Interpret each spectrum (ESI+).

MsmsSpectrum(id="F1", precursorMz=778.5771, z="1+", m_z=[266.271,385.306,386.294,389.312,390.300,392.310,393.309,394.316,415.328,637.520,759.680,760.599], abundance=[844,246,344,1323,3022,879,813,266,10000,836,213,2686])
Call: Tentative composition C45H81NO7P+. This scan alone may not settle the call. It comes off at 21.8 min.

MsmsSpectrum(id="F2", precursorMz=794.6085, z="1+", m_z=[184.060,508.401,526.351,653.588,733.600,734.555,735.546,750.480], abundance=[10000,306,1248,654,647,5337,2427,268], assignment=["C8H10NO4+","","","C44H77O3+ (C2H8NO4P lost)","","","",""])
Call: Tentative composition C46H85NO7P+. This scan alone may not settle the call. Estimated probability 0.70. It comes off at 21.7 min.

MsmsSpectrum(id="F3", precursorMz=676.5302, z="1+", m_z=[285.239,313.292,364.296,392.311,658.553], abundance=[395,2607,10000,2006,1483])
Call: Tentative composition C37H75NO7P+. This scan alone may not settle the call. It comes off at 21.9 min.

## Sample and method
Sample origin: Homo sapiens
Instrument: LTQ Orbitrap Velos
This injection: material: cells; strain: HEK293T; time: 48 h; treatment: viral protein NSP7 plasmid
Data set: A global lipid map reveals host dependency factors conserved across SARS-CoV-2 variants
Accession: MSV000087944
